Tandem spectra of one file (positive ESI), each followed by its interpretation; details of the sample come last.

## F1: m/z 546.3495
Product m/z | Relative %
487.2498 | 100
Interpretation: Tentative composition C26H54NNaO7P+. Some main peaks are unassigned, so the spectrum may be mixed. Elutes at 1389 s.

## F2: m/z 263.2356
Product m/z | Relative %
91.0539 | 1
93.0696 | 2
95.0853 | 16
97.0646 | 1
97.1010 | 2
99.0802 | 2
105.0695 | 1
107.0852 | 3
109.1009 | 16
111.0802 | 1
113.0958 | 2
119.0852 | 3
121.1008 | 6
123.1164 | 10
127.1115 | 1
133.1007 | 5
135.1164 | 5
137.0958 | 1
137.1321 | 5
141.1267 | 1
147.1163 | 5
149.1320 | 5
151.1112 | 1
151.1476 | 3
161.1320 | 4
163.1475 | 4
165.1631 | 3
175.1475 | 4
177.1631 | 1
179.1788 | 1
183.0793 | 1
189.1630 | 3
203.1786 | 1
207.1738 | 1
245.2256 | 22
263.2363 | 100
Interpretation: Composition C18H31O+; not identified further. Class: Fatty Acyls. Estimated probability 1.00. Elutes at 1137 s.
Fragment ions: 91.0539: C7H7+ loss of C11H24O; 93.0696: C7H9+ loss of C11H22O; 95.0853: C7H11+ loss of C11H20O; 97.0646: C6H9O+ loss of C12H22; 97.1010: C7H13+ loss of C11H18O; 99.0802: C6H11O+ loss of C12H20; 105.0695: C8H9+ loss of C10H22O; 107.0852: C8H11+ loss of C10H20O; 109.1009: C8H13+ loss of C10H18O; 111.0802: C7H11O+ loss of C11H20; 113.0958: C7H13O+ loss of C11H18; 119.0852: C9H11+ loss of C9H20O; 121.1008: C9H13+ loss of C9H18O; 123.1164: C9H15+ loss of C9H16O; 127.1115: C8H15O+ loss of C10H16; 133.1007: C10H13+ loss of C8H18O; 135.1164: C10H15+ loss of C8H16O; 137.0958: C9H13O+ loss of C9H18; 137.1321: C10H17+ loss of C8H14O; 141.1267: C9H17O+ loss of C9H14; 147.1163: C11H15+ loss of C7H16O; 149.1320: C11H17+ loss of C7H14O; 151.1112: C10H15O+ loss of C8H16; 151.1476: C11H19+ loss of C7H12O; 161.1320: C12H17+ loss of C6H14O; 163.1475: C12H19+ loss of C6H12O; 165.1631: C12H21+ loss of C6H10O; 175.1475: C13H19+ loss of C5H12O; 177.1631: C13H21+ loss of C5H10O; 179.1788: C13H23+ loss of C5H8O; 189.1630: C14H21+ loss of C4H10O; 203.1786: C15H23+ loss of C3H8O; 207.1738: C14H23O+ loss of C4H8; 245.2256: C18H29+ loss of H2O; 263.2363: precursor

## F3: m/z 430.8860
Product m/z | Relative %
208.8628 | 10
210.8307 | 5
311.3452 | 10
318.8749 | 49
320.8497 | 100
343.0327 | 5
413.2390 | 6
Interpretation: Likely inorganic or metal-containing ion. This scan alone may not settle the call. Estimated probability 0.78. Elutes at 1536 s.

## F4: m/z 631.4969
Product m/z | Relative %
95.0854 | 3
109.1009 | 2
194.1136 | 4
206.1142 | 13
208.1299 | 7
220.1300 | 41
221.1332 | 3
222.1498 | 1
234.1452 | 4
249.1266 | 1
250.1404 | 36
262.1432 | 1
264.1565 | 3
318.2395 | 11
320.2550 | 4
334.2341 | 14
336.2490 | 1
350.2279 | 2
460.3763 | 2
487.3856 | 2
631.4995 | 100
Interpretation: Small ions: 109.1009 C8H13+, 95.0854 C7H11+. Formula: undetermined. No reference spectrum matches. Elutes at 1442 s.

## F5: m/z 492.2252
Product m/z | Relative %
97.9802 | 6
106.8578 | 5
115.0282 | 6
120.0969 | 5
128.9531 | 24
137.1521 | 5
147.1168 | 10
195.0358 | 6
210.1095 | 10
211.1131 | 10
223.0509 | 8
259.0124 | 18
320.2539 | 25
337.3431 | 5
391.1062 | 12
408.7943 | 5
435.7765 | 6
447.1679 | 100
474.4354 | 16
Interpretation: Precursor loses C2H7N to 447.1679. Small ions: 147.1168 C11H15+. Formula: undetermined. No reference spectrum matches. Elutes at 991 s.

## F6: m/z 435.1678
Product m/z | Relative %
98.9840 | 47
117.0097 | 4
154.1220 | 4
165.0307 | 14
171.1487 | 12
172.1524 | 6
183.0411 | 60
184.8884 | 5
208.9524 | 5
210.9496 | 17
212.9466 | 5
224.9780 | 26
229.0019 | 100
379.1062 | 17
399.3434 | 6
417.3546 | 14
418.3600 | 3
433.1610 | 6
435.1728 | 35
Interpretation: Precursor loses C4H8 to 379.1062. Small ions: 171.1487 C9H19N2O+. Formula: undetermined. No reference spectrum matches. Elutes at 1172 s.

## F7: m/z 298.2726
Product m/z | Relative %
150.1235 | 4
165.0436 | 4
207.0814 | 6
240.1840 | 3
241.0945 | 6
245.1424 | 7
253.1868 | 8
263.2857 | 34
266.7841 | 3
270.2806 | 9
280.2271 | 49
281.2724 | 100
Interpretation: Tentative composition C18H36NO2+. Elutes at 1418 s.

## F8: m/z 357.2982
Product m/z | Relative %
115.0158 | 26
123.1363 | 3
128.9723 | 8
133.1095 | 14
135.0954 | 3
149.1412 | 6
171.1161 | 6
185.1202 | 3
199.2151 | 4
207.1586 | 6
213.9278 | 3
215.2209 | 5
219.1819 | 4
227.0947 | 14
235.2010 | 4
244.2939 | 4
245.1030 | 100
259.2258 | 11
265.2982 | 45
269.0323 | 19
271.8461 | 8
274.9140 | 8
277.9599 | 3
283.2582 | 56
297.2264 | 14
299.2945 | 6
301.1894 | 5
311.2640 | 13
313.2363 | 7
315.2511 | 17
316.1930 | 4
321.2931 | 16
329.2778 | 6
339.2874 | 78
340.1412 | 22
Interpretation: Tentative composition C21H41O4+. Some main peaks are unassigned, so the spectrum may be mixed. Elutes at 1538 s.

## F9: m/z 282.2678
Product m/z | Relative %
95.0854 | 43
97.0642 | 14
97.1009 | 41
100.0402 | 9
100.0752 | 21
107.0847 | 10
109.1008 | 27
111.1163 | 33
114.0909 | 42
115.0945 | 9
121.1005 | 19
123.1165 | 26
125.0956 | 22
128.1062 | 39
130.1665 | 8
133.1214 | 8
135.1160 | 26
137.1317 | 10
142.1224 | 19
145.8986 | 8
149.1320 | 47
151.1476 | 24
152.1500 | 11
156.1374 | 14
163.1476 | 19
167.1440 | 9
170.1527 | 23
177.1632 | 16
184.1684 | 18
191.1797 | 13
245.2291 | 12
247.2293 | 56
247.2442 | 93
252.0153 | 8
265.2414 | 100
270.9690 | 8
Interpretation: Precursor loses NH3 to 265.2414. Formula: undetermined. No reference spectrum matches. Elutes at 1317 s.

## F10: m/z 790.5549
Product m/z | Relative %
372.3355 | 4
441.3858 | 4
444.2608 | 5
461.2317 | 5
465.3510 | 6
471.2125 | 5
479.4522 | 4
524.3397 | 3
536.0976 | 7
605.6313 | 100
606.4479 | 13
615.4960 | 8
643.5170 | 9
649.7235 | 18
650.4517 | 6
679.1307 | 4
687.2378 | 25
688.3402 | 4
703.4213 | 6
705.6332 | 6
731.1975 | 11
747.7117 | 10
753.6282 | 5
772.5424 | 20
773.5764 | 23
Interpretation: Tentative composition C42H81NO10P+. Some main peaks are unassigned, so the spectrum may be mixed. Elutes at 1375 s.

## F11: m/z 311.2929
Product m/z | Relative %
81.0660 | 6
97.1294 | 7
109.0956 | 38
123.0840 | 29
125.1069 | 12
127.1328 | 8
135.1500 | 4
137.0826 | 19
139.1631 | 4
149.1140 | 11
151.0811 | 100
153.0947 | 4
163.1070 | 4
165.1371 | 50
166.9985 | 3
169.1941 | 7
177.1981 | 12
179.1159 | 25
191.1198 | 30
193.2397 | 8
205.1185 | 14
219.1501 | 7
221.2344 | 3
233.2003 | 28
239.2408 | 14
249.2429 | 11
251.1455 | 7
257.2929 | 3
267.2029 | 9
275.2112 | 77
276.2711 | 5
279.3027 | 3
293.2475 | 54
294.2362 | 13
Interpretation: Tentative composition C20H39O2+. Some main peaks are unassigned, so the spectrum may be mixed. Elutes at 1105 s.

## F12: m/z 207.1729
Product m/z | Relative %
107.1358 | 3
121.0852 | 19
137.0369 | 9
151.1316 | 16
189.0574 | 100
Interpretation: Composition C14H23O+; not identified further. This scan alone may not settle the call. Some main peaks are unassigned, so the spectrum may be mixed. Elutes at 1261 s.

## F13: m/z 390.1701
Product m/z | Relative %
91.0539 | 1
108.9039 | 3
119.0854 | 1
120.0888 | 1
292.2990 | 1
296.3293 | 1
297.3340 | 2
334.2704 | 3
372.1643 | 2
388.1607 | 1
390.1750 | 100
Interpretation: Small ions: 119.0854 C9H11+, 91.0539 C7H7+. Commonly read as 91.0539 (benzyl or tropylium), though other structures fit. Formula: undetermined. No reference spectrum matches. Elutes at 1468 s.

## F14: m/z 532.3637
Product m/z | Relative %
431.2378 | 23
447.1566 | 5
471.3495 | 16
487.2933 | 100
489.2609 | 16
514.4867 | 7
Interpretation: Candidate ion formulas, none certain: C28H54NO6S+ (42% of fragment height). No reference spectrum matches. Elutes at 1743 s.

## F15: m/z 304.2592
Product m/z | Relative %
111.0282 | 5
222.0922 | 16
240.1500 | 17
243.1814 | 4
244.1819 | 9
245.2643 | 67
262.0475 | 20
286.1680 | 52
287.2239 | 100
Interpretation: Composition C18H35NNaO+; not identified further. This ion alone may not settle the call. Elutes at 1407 s.

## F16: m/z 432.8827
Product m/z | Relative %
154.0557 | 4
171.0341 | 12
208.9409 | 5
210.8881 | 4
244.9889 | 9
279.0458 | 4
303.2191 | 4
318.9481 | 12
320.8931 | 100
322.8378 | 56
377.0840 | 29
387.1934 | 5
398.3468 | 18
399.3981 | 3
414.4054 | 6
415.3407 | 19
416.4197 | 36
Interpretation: Likely inorganic or metal-containing ion. This scan alone may not settle the call. Estimated probability 0.78. Elutes at 1294 s.

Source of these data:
Organism or sample type: Mus musculus
Instrument: LTQ Orbitrap Velos
Sample: method: LC-MS/MS lipidomics, positive mode, C18 150 mm; time: 4 days; extract: MPLEx chloroform/methanol, lipid phase; treatment: mock (PBS); material: brain cortex; strain: C57BL/6J
Study: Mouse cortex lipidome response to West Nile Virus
